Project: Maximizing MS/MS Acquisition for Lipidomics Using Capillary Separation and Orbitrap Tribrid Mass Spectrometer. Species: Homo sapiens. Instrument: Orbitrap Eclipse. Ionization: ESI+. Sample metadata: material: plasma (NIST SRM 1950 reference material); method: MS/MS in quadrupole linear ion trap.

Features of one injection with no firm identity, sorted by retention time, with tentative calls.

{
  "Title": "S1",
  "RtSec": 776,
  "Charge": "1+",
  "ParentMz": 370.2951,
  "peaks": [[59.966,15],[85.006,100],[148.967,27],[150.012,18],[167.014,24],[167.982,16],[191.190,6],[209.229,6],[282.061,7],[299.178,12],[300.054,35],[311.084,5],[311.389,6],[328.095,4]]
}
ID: The ion is C21H40NO4+. A better scan would help confirm this. Much of the strong signal is not assigned to this ion.

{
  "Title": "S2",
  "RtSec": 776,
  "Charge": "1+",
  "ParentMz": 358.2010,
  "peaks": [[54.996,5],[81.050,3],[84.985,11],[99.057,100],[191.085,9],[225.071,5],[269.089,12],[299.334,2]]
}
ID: Tentative composition C21H28NO4+. A better scan would help confirm this. Much of the strong signal is not assigned to this ion.

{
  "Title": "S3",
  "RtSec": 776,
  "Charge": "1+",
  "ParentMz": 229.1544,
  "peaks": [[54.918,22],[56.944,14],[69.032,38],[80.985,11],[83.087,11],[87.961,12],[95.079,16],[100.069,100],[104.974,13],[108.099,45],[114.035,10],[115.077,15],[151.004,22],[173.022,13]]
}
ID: Tentative composition C11H21N2O3+. A better scan would help confirm this.

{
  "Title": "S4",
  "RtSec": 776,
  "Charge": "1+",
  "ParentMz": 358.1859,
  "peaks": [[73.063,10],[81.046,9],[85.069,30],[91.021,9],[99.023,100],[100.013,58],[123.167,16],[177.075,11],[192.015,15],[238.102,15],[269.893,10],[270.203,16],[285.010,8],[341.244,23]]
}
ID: Tentative composition C17H28NO7+. Much of the strong signal is not assigned to this ion.

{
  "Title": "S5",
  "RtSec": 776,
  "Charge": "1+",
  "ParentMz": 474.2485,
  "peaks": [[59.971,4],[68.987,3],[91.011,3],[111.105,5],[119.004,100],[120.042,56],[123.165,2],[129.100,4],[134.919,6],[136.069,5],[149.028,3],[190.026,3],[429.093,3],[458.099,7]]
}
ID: Tentative composition C26H36NO7+. Much of the strong signal is not assigned to this ion.

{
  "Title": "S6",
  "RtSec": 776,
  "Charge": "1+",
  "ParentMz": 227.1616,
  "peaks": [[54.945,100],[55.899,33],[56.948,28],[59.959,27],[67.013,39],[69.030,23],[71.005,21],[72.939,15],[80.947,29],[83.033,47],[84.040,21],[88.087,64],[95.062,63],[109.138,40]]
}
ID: No formula scored well. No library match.

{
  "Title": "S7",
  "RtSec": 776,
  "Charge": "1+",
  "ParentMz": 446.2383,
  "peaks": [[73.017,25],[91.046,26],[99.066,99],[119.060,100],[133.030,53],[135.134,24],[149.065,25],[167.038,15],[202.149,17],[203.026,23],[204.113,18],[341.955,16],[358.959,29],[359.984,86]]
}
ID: Tentative composition C21H36NO9+. A better scan would help confirm this. Much of the strong signal is not assigned to this ion.

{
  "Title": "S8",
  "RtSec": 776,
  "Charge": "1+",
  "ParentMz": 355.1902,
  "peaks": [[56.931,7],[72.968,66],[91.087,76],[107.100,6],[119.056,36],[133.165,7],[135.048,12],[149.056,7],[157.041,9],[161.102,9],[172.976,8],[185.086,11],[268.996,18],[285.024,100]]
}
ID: Likely siloxane background ion. A better scan would help confirm this.

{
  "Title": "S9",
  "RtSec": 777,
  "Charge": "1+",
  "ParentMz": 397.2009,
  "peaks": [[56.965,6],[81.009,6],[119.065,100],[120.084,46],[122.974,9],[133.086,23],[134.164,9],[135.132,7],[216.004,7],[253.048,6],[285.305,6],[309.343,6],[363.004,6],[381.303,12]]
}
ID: The ion is C24H29O5+. A better scan would help confirm this. Much of the strong signal is not assigned to this ion.

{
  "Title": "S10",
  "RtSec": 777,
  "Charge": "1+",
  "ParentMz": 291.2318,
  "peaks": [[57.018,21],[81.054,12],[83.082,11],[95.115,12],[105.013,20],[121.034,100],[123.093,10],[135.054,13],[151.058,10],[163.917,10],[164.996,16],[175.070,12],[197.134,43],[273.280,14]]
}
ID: Tentative composition C19H31O2+. Much of the strong signal is not assigned to this ion.

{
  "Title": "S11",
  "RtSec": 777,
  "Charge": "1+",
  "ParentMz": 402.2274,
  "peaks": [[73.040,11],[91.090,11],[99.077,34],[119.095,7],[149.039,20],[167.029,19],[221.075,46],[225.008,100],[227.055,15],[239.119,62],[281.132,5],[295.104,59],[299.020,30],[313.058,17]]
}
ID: Likely siloxane background ion. A better scan would help confirm this.

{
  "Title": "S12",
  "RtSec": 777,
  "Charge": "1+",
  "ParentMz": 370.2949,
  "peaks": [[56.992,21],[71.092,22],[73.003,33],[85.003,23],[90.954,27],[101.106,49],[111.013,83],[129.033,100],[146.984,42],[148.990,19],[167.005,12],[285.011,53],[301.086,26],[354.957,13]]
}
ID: Tentative composition C21H40NO4+. Much of the strong signal is not assigned to this ion.

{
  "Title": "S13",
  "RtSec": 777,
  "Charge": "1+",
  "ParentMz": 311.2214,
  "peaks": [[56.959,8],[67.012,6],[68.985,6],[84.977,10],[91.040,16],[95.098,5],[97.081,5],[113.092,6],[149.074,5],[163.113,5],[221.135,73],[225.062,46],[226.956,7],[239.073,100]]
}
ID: Likely siloxane background ion. A better scan would help confirm this.

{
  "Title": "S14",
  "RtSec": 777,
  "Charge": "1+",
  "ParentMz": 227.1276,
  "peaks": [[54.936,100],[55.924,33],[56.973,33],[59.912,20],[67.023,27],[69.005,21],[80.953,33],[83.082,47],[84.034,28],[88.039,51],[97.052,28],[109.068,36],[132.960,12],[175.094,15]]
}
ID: The ion is C12H19O4+. A better scan would help confirm this. Much of the strong signal is not assigned to this ion.

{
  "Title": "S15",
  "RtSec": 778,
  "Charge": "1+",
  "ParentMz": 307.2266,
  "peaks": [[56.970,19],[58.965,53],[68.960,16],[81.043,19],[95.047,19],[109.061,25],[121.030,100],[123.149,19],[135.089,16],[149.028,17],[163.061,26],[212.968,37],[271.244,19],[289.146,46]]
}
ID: Tentative composition C19H31O3+. Much of the strong signal is not assigned to this ion.

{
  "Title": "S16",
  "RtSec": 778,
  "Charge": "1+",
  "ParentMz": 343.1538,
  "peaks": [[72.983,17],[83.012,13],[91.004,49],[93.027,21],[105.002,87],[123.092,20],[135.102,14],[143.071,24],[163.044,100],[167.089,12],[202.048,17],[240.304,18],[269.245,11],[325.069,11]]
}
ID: Tentative composition C20H23O5+. Much of the strong signal is not assigned to this ion.

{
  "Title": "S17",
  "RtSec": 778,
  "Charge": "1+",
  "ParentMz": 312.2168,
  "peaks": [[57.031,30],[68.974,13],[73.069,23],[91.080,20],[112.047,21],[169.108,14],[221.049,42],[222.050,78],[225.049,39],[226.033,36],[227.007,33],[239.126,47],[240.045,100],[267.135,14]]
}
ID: Tentative composition C17H30NO4+. Much of the strong signal is not assigned to this ion.

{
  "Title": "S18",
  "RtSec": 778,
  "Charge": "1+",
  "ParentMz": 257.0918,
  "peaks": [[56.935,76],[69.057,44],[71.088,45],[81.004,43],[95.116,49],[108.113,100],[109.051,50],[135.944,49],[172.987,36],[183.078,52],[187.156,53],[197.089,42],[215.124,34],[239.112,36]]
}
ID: No formula scored well. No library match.

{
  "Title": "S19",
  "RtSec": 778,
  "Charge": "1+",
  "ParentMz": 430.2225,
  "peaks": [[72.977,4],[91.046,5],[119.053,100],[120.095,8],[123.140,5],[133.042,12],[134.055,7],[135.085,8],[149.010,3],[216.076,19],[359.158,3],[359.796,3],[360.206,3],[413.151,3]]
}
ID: Tentative composition C24H32NO6+. A better scan would help confirm this. Much of the strong signal is not assigned to this ion.

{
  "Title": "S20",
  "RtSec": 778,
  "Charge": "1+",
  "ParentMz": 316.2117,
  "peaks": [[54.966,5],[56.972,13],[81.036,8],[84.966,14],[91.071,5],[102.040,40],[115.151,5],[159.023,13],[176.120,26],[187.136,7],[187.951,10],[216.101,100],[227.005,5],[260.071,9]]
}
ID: The ion is C16H30NO5+. A better scan would help confirm this.

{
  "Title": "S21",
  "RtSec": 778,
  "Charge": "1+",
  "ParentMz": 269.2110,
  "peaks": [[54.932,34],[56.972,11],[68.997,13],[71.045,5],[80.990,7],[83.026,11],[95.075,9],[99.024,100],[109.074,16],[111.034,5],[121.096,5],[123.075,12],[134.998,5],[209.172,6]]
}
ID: The ion is C16H29O3+. A better scan would help confirm this.

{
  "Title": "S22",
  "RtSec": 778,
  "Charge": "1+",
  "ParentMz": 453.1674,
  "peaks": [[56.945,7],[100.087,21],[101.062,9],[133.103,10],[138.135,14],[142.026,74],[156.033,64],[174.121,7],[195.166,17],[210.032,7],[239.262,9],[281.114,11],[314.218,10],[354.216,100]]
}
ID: No formula scored well. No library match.

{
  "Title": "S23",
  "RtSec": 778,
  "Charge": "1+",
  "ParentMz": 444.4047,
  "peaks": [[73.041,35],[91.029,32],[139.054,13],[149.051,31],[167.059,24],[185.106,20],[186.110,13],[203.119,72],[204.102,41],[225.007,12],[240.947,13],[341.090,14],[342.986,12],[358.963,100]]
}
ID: Tentative composition C26H54NO4+. A better scan would help confirm this. Much of the strong signal is not assigned to this ion.

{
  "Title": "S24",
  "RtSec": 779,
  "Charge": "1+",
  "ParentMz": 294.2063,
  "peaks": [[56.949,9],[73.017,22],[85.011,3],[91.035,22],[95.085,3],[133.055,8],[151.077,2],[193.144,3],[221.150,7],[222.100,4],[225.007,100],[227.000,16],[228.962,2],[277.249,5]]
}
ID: Tentative composition C17H28NO3+. Much of the strong signal is not assigned to this ion.

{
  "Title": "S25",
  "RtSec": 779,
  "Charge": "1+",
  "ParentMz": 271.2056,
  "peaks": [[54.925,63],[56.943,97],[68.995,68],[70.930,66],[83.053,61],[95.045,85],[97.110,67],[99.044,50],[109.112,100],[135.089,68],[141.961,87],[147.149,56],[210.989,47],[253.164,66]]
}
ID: No formula scored well. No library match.

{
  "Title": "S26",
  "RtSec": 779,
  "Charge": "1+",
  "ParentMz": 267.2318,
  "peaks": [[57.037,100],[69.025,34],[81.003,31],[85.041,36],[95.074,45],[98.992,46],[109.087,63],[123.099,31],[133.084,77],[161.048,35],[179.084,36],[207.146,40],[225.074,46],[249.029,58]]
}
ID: Tentative composition C17H31O2+. Much of the strong signal is not assigned to this ion.

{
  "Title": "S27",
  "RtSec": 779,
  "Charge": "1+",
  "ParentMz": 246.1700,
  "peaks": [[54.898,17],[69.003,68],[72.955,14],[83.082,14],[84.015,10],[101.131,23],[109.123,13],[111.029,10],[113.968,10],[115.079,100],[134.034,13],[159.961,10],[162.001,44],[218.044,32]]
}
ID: Tentative composition C12H24NO4+. Much of the strong signal is not assigned to this ion.

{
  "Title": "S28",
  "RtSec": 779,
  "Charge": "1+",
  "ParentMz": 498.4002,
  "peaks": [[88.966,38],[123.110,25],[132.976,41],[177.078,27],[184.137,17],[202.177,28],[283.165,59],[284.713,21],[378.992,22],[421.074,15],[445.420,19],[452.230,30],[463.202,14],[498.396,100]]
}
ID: No formula scored well. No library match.

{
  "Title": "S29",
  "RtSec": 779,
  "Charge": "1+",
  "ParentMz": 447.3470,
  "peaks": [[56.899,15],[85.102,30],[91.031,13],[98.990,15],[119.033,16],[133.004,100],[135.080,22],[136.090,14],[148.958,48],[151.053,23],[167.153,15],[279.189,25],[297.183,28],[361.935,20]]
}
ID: Tentative composition C28H47O4+. Much of the strong signal is not assigned to this ion.
